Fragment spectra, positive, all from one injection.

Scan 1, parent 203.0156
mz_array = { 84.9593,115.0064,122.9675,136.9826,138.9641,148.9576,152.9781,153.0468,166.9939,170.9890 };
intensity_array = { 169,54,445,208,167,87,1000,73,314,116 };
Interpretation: Likely inorganic or metal-containing ion. Confidence 0.80. Retention time: 350 s.

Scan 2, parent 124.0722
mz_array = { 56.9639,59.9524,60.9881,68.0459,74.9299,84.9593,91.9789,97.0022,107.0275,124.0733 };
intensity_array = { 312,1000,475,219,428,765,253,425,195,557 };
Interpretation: Tentative composition C5H11NNaO+. Another ion of the same compound would help confirm this. Much of the strong signal is not assigned to this ion. Retention time: 351 s.

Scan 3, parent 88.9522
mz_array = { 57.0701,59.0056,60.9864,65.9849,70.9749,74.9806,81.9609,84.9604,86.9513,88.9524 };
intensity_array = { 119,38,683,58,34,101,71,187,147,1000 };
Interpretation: Likely inorganic or metal-containing ion. Confidence 0.80. Retention time: 353 s.

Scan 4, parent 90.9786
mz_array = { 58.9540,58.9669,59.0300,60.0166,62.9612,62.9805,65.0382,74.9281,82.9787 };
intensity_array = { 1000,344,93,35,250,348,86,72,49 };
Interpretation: Likely inorganic or metal-containing ion. Confidence 0.80. Retention time: 354 s.

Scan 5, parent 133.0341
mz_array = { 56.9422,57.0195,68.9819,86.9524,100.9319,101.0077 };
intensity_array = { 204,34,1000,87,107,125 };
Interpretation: Reads as magnesium adduct ion (MgC3H9O4+). Confidence 0.74. Retention time: 359 s.

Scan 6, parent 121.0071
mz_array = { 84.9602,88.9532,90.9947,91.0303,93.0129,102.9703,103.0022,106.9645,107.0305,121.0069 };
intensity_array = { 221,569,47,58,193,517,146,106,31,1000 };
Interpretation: Likely inorganic or metal-containing ion. Confidence 0.80. Retention time: 360 s.

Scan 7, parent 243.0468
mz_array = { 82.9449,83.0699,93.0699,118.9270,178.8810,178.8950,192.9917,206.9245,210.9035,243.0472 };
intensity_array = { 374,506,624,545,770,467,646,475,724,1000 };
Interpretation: Formula: undetermined. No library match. Retention time: 362 s.

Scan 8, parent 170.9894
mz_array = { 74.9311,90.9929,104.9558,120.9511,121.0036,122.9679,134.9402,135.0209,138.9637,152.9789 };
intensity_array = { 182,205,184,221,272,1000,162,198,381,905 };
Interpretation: Likely inorganic or metal-containing ion. Confidence 0.80. Retention time: 367 s.

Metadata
Source: Mus musculus
Acquired on: 6545 Q-TOF LC/MS
Preparation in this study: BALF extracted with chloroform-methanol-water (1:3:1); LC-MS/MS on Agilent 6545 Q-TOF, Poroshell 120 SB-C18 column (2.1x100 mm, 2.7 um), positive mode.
Run details: health: ARDS model; latitude and longitude as deposited: 40.00 N, 83.02 W; material: bronchoalveolar lavage fluid; extract: chloroform-methanol-water (1:3:1); treatment: sham (no EV treatment)
Dataset: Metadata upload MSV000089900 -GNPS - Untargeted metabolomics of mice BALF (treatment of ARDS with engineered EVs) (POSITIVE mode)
Tags: BALF, Mouse, ARDS, Extracellular vesicles
